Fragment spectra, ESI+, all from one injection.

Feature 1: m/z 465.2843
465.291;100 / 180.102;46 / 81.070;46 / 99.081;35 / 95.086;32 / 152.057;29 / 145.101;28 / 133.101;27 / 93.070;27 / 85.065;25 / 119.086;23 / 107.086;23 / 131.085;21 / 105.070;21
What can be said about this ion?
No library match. Formula: undetermined. Fragments with one fitting formula: 145.101 C11H13+, 131.085 C10H11+, 119.086 C9H11+, 107.086 C8H11+, 105.070 C8H9+, 95.086 C7H11+, 93.070 C7H9+, 81.070 C6H9+. RT = 3.6 min

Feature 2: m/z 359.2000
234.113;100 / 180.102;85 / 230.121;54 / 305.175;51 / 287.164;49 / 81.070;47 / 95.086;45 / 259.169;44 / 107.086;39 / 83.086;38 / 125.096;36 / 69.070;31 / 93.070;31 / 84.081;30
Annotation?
The ion at 180.102 would be the monomer if this is a proton-bound dimer. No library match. Formula candidates: C17H31N2O4S+ 0.11. Fragments with one fitting formula: 107.086 C8H11+, 95.086 C7H11+, 93.070 C7H9+, 84.081 C5H10N+, 83.086 C6H11+, 81.070 C6H9+, 69.070 C5H9+. RT = 3.3 min

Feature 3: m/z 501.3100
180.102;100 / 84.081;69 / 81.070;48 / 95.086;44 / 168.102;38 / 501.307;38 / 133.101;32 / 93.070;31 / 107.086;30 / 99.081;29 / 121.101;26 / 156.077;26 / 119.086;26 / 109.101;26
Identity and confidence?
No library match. Formula candidates: C32H41N2O3+ 0.10. Fragments with one fitting formula: 119.086 C9H11+, 109.101 C8H13+, 107.086 C8H11+, 95.086 C7H11+, 93.070 C7H9+, 84.081 C5H10N+, 81.070 C6H9+. RT = 3.6 min

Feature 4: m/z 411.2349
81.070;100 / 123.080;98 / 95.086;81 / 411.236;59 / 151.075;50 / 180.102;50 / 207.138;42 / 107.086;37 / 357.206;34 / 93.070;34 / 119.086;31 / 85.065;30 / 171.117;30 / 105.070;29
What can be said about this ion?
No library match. Formula candidates: C17H35N2O9+ 0.23. Fragments with one fitting formula: 171.117 C13H15+, 119.086 C9H11+, 107.086 C8H11+, 105.070 C8H9+, 95.086 C7H11+, 93.070 C7H9+, 81.070 C6H9+. RT = 3.3 min

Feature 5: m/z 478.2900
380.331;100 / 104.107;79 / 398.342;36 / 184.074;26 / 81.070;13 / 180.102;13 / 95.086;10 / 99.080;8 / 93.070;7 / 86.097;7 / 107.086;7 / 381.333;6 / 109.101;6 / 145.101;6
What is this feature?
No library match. Formula: undetermined. Fragments with one fitting formula: 145.101 C11H13+, 109.101 C8H13+, 107.086 C8H11+, 104.107 C5H14NO+, 95.086 C7H11+, 93.070 C7H9+, 86.097 C5H12N+, 81.070 C6H9+. RT = 3.6 min

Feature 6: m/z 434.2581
416.247;100 C21H38NO5S+ loss of H2O / 434.257;40 C21H40NO6S+ (precursor) / 316.158;28 C15H26NO4S+ / 81.070;25 C6H9+ / 277.216;25 C18H29O2+ / 398.237;22 C21H36NO4S+ loss of 2 H2O / 370.242;17 C20H36NO3S+ loss of CH2O2 + H2O / 180.102;17 C10H14NO2+ / 93.070;16 C7H9+ / 67.055;15 C5H7+ / 95.086;15 C7H11+ / 295.227;14 C18H31O3+ / 132.011;14 C4H6NO2S+ / 168.102;13 C9H14NO2+
Identity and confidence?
Ion C21H40NO6S+, likely [M+H]+ of C21H39NO6S; structure open. A better scan would help confirm this. RT = 3.4 min

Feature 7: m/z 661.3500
180.102;100 C10H14NO2+ / 303.170;59 C17H23N2O3+ / 126.091;20 C7H12NO+ / 166.087;13 C9H12NO2+ / 212.092;10 C10H14NO4+ / 89.060;9 C4H9O2+ / 168.102;8 C9H14NO2+ / 83.086;8 C6H11+ / 411.175;8 / 308.113;8 C15H18NO6+ / 433.195;7 / 84.081;7 C5H10N+ / 181.106;7 / 124.076;7 C7H10NO+
Identity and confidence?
Ion formula probably C33H49N4O10+. RT = 3.4 min

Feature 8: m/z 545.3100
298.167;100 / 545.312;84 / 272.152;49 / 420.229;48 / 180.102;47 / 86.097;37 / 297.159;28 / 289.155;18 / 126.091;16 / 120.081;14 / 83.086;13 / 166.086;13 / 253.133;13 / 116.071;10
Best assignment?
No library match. Formula: undetermined. Fragments with one fitting formula: 120.081 C8H10N+, 116.071 C5H10NO2+, 86.097 C5H12N+, 83.086 C6H11+. RT = 3.6 min

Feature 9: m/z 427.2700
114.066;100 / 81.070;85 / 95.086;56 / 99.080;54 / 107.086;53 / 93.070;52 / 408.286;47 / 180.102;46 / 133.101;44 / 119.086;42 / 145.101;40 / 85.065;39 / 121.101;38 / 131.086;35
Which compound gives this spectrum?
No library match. Formula: undetermined. Fragments with one fitting formula: 145.101 C11H13+, 131.086 C10H11+, 119.086 C9H11+, 107.086 C8H11+, 95.086 C7H11+, 93.070 C7H9+, 81.070 C6H9+. RT = 3.5 min

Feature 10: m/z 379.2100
81.070;100 C6H9+ / 379.210;85 C21H31O6+ (precursor) / 325.180;84 C21H25O3+ loss of 3 H2O / 343.190;79 C21H27O4+ loss of 2 H2O / 95.086;78 C7H11+ / 93.070;60 C7H9+ / 325.217;59 / 307.169;58 C21H23O2+ loss of H8O4 / 133.101;58 / 343.228;56 / 107.086;56 C8H11+ / 361.240;53 / 85.065;52 C5H9O+ / 119.086;51 C9H11+
What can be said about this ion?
Ion formula probably C21H31O6+. RT = 3.6 min

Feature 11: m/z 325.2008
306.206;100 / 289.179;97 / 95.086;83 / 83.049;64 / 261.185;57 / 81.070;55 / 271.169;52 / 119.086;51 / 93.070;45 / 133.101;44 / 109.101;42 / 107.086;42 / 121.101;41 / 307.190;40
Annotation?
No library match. Formula: undetermined. Losses from the precursor: H2O to 307.190, 2 H2O to 289.179, 3 H2O to 271.169, CH2O2 + H2O to 261.185. Fragments with one fitting formula: 119.086 C9H11+, 109.101 C8H13+, 107.086 C8H11+, 95.086 C7H11+, 93.070 C7H9+, 81.070 C6H9+. RT = 3.5 min

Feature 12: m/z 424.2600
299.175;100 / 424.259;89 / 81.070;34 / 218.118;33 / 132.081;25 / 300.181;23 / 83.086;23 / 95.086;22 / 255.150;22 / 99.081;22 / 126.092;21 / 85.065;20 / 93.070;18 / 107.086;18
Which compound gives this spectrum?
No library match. Formula candidates: C25H34N3O3+ 0.51. If right, neutral C25H33N3O3, [M+H]+. Under C25H34N3O3+: peaks explained: 299.175 C18H23N2O2+, 255.150 C16H19N2O+, 218.118 C13H16NO2+, 132.081 C9H10N+, 126.092 C7H12NO+, 107.086 C8H11+, 99.081 C6H11O+, 95.086 C7H11+, 93.070 C7H9+, 85.065 C5H9O+, 83.086 C6H11+, 81.070 C6H9+. RT = 3.4 min

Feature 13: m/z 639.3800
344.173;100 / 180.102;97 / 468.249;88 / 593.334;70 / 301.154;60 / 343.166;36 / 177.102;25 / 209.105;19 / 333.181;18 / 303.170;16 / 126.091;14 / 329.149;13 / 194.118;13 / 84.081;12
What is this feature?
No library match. Formula: undetermined. Fragments with one fitting formula: 84.081 C5H10N+. RT = 3.6 min

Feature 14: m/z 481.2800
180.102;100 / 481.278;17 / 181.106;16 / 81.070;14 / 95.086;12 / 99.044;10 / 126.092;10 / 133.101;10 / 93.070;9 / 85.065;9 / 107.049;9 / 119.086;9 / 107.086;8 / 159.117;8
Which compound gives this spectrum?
Ion formula probably C26H41O8+. May be an in-source fragment. Some main peaks are unassigned, so the spectrum may be mixed. RT = 3.4 min

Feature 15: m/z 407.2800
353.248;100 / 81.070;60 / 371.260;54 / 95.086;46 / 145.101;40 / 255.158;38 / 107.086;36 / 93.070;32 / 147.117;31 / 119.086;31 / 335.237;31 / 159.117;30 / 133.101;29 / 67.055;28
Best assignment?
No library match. Formula: undetermined. Losses from the precursor: 2 H2O to 371.260, 3 H2O to 353.248. Fragments with one fitting formula: 159.117 C12H15+, 145.101 C11H13+, 119.086 C9H11+, 107.086 C8H11+, 95.086 C7H11+, 93.070 C7H9+, 81.070 C6H9+, 67.055 C5H7+. RT = 3.6 min

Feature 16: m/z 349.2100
164.107;100 C10H14NO+ / 166.086;95 C9H12NO2+ / 224.128;73 C12H18NO3+ / 349.210;20 C19H29N2O4+ (precursor) / 206.118;17 C12H16NO2+ / 289.191;16 C17H25N2O2+ loss of C2H4O2 / 303.195;11 / 126.091;10 C7H12NO+ / 285.185;9 / 83.086;8 C6H11+ / 257.190;7 C18H25O+ loss of CH4N2O3 / 331.193;5 / 55.055;4 / 165.110;3
What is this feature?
Ion C19H29N2O4+, likely [M+H]+ of C19H28N2O4; structure open. RT = 3.3 min

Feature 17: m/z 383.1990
259.120;100 C15H17NO3+• / 258.112;24 C15H16NO3+ / 383.198;12 C22H27N2O4+ (precursor) / 260.125;9 / 216.102;5 C13H14NO2+ / 81.070;4 / 95.086;3 / 107.086;2 / 93.070;2 / 105.070;2 / 133.101;2 / 72.081;2 / 119.085;2 / 74.072;2
Identity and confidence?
Ion formula probably C22H27N2O4+. RT = 3.4 min

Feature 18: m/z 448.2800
151.112;100 C10H15O+ / 448.281;75 C24H38N3O5+ (precursor) / 293.211;23 C18H29O3+ / 180.102;18 C10H14NO2+ / 99.081;13 C6H11O+ / 177.128;12 C12H17O+ / 110.071;11 C5H8N3+ / 71.086;11 C5H11+ / 81.070;10 C6H9+ / 95.086;10 C7H11+ / 156.077;9 C6H10N3O2+ / 159.117;7 C12H15+ / 93.070;7 C7H9+ / 133.101;6
Best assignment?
Ion formula probably C24H38N3O5+. This ion alone may not settle the call. RT = 3.6 min

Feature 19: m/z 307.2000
182.118;100 C10H16NO2+ / 122.096;42 C8H12N+ / 247.180;18 C15H23N2O+ loss of C2H4O2 / 164.107;10 C10H14NO+ / 126.091;8 C7H12NO+ / 307.201;8 C17H27N2O3+ (precursor) / 83.086;6 C6H11+ / 183.121;4 / 55.055;2
Annotation?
Ion formula probably C17H27N2O3+. RT = 3.5 min

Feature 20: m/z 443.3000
81.070;100 C6H9+ / 99.081;99 C6H11O+ / 85.065;48 C5H9O+ / 95.086;34 C7H11+ / 107.086;24 C8H11+ / 59.050;23 C3H7O+ / 121.101;22 / 133.101;21 / 119.086;21 C9H11+ / 93.070;20 C7H9+ / 161.133;17 C12H17+ / 109.101;16 C8H13+ / 145.101;16 C11H13+ / 67.055;16 C5H7+
What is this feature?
Composition C24H43O7+; not identified further. A better scan would help confirm this. RT = 3.6 min

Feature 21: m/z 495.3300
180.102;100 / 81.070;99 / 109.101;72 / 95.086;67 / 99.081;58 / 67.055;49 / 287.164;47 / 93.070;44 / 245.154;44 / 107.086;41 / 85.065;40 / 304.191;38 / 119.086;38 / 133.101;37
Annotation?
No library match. Formula: undetermined. Fragments with one fitting formula: 119.086 C9H11+, 109.101 C8H13+, 107.086 C8H11+, 95.086 C7H11+, 93.070 C7H9+, 81.070 C6H9+, 67.055 C5H7+. RT = 3.6 min

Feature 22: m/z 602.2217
343.118;100 C19H19O6+ / 301.107;68 C17H17O5+ / 325.107;60 C19H17O5+ / 309.192;40 / 203.070;31 C12H11O3+ / 161.060;26 C10H9O2+ / 221.081;24 C12H13O4+ / 180.102;20 C10H14NO2+ / 283.096;17 C17H15O4+ / 371.113;14 C20H19O7+ / 162.103;14 / 311.090;10 C18H15O5+ / 259.097;9 C15H15O4+ / 110.071;9
Which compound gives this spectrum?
Ion C30H36NO12+, likely [M+NH4]+ of C30H32O12; structure open. RT = 3.5 min

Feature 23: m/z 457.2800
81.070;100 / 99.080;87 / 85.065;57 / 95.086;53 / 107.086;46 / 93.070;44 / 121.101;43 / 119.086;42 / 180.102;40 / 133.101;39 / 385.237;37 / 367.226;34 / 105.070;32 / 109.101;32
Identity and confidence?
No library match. Formula: undetermined. Fragments with one fitting formula: 119.086 C9H11+, 109.101 C8H13+, 107.086 C8H11+, 105.070 C8H9+, 95.086 C7H11+, 93.070 C7H9+, 81.070 C6H9+. RT = 3.5 min

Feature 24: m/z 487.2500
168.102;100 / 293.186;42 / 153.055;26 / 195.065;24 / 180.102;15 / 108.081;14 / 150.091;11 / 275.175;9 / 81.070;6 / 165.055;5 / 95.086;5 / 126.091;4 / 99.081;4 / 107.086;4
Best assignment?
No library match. Formula candidates: C19H39N2O12+ 0.16. Fragments with one fitting formula: 108.081 C7H10N+, 81.070 C6H9+. RT = 3.4 min

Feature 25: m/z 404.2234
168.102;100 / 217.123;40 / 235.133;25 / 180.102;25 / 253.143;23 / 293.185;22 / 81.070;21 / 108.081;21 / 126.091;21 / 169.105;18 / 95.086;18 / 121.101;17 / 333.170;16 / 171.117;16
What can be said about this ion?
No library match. Formula: undetermined. Fragments with one fitting formula: 171.117 C13H15+, 108.081 C7H10N+, 95.086 C7H11+, 81.070 C6H9+. RT = 3.5 min

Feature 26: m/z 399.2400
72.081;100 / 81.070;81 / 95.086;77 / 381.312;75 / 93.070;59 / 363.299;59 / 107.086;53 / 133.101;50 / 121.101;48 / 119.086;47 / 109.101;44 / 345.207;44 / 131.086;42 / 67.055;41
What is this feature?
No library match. Formula: undetermined. Fragments with one fitting formula: 131.086 C10H11+, 119.086 C9H11+, 109.101 C8H13+, 107.086 C8H11+, 95.086 C7H11+, 93.070 C7H9+, 81.070 C6H9+, 72.081 C4H10N+, 67.055 C5H7+. RT = 3.3 min

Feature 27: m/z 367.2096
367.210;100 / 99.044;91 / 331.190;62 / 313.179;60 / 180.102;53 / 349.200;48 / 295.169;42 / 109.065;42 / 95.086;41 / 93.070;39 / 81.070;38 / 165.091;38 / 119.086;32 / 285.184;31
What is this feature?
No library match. Formula: undetermined. Losses from the precursor: H2O to 349.200, 2 H2O to 331.190, 3 H2O to 313.179. Fragments with one fitting formula: 119.086 C9H11+, 95.086 C7H11+, 93.070 C7H9+, 81.070 C6H9+. RT = 3.3 min

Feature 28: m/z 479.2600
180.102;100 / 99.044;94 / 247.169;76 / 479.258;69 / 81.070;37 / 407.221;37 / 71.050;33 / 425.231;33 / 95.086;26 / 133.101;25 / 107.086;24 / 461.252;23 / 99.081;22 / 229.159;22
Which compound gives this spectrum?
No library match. Formula candidates: C21H39N2O10+ 0.54. If right, neutral C21H38N2O10, [M+H]+. Under C21H39N2O10+: peaks explained: 461.252 C21H37N2O9+, 425.231 C21H33N2O7+, 407.221 C21H31N2O6+, 247.169 C16H23O2+, 229.159 C16H21O+, 180.102 C10H14NO2+, 107.086 C8H11+, 99.081 C6H11O+, 99.044 C5H7O2+, 95.086 C7H11+, 81.070 C6H9+, 71.050 C4H7O+. Losses from the precursor: H2O to 461.252, 3 H2O to 425.231. RT = 3.4 min

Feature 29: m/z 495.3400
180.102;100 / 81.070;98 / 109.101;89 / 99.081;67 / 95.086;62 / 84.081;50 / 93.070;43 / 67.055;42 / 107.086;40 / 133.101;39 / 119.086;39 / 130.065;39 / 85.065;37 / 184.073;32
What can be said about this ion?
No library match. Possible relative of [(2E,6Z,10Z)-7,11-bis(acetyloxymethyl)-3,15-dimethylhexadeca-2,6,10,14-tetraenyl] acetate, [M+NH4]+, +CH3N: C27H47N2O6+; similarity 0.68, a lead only. Formula: undetermined. Fragments with one fitting formula: 130.065 C9H8N+, 119.086 C9H11+, 109.101 C8H13+, 107.086 C8H11+, 95.086 C7H11+, 93.070 C7H9+, 84.081 C5H10N+, 81.070 C6H9+, 67.055 C5H7+. RT = 3.5 min

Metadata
Instrument: Q Exactive
Run type: blank
Method: C18 positive ESI, Q Exactive
Dataset: Amerindians UrbanizationGradient
MassIVE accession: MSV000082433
